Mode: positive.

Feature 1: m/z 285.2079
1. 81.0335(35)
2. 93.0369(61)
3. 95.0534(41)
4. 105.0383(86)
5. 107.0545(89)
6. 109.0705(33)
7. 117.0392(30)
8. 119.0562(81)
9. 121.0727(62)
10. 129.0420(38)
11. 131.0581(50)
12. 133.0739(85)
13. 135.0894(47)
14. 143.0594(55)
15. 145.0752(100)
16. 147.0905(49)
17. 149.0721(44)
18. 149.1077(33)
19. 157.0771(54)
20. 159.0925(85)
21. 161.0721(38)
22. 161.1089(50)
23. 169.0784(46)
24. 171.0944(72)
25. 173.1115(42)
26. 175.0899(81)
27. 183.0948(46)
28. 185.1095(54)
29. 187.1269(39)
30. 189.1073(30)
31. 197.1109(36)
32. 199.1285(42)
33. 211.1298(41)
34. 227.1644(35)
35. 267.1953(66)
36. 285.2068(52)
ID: Low-mass fragments fit 149.1077 C9H13N2+, 81.0335 C5H5O+. tR 394 s.

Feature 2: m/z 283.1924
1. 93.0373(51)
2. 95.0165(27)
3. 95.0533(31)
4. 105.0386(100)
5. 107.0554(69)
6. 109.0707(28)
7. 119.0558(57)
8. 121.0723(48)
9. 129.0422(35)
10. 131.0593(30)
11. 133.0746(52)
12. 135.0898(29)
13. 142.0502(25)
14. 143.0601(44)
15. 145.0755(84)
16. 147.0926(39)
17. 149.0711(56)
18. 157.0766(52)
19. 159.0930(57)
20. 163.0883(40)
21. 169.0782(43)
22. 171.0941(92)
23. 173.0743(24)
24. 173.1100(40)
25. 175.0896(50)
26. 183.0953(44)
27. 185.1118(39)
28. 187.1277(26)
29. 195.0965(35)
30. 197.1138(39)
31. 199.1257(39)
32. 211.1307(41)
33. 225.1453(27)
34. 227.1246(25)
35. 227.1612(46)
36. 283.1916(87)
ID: Low-mass fragments fit 145.0755 C9H9N2+, 143.0601 C9H7N2+. tR 390 s.

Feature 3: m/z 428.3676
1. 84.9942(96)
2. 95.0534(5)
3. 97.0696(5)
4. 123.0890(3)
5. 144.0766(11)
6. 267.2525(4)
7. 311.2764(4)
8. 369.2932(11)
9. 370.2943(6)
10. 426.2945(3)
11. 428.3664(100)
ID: Precursor loses C3H9N to 369.2932. Low-mass fragments fit 144.0766 C5H10N3O2+. tR 406 s.

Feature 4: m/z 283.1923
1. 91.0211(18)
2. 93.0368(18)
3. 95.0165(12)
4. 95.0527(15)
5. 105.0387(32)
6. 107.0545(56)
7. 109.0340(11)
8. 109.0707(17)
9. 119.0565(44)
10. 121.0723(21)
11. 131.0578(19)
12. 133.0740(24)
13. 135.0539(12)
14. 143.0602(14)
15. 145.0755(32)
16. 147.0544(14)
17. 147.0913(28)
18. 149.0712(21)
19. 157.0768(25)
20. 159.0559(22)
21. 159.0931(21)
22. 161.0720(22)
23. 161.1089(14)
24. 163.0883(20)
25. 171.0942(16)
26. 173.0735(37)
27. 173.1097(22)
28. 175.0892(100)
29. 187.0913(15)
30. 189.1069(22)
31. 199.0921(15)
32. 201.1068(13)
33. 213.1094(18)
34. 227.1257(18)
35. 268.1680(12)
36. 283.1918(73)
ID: Low-mass fragments fit 147.0913 C9H11N2+, 145.0755 C9H9N2+, 143.0602 C9H7N2+. tR 404 s.

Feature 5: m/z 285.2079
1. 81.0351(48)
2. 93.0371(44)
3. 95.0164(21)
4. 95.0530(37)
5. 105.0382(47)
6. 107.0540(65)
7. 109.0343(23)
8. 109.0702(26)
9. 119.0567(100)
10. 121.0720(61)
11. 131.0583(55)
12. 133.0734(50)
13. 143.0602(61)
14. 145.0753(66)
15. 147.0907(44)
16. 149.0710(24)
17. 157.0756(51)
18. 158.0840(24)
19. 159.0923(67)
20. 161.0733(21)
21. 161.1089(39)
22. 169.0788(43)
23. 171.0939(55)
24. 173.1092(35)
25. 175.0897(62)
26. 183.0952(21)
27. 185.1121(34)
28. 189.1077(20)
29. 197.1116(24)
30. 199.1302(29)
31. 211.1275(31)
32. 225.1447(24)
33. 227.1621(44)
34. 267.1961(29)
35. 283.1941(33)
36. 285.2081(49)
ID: Precursor loses H2O to 267.1961. Low-mass fragments fit 143.0602 C9H7N2+. tR 394 s.

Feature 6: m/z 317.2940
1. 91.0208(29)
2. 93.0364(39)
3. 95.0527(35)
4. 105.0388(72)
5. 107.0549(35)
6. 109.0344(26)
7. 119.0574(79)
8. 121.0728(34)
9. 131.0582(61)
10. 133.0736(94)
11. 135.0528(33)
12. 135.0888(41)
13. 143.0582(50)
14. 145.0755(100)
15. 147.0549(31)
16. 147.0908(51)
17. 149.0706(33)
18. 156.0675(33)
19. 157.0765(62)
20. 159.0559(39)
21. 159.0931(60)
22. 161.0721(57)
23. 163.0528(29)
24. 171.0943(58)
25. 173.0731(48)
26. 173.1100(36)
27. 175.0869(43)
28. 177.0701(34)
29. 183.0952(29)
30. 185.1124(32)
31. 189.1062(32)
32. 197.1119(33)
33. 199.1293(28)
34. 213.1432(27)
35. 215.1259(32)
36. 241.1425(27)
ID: Not annotated. tR 398 s.

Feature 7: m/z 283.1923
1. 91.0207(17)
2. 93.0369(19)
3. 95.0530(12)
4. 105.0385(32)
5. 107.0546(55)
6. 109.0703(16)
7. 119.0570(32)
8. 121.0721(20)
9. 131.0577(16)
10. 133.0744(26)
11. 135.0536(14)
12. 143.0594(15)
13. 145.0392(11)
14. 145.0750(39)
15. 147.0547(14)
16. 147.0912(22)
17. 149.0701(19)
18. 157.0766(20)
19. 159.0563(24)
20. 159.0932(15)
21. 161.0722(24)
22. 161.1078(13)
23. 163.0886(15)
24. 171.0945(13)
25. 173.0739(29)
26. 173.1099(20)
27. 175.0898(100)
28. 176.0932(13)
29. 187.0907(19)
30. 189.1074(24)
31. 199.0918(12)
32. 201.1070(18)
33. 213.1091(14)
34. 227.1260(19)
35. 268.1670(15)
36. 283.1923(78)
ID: Low-mass fragments fit 161.1078 C10H13N2+, 147.0912 C9H11N2+. tR 403 s.

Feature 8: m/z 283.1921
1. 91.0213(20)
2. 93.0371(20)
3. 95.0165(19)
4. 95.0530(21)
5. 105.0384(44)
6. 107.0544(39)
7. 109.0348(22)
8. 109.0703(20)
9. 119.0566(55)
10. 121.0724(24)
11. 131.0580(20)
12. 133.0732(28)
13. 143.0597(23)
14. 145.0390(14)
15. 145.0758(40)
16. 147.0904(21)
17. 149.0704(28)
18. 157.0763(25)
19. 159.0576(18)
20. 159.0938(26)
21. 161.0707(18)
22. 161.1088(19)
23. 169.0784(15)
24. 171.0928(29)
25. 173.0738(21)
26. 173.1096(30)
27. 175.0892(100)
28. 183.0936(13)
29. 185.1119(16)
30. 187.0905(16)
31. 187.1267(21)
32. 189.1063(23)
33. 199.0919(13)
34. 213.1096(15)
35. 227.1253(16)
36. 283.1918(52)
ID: Low-mass fragments fit 145.0758 C9H9N2+. tR 399 s.

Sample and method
Sample origin: Sarcophyton glaucum
Instrument: maXis
Study design: Extracts of soft corals collected around an island in Indonesia were profiled by LC-MS/MS for molecular networking of diterpenoids such as cembranes. Samples are individual coral colonies plus reference samples, with no experimental intervention.
Preparation in this study: Dried coral extracted with dichloromethane-methanol (1:1); reverse-phase C18 LC, ESI positive mode on a Bruker maXis QTOF.
Material: soft coral, dried
Setting: marine, 5-30 m depth
Extract: dichloromethane-methanol (1:1)
Method: C18 reverse phase, ESI positive, maXis
Dataset: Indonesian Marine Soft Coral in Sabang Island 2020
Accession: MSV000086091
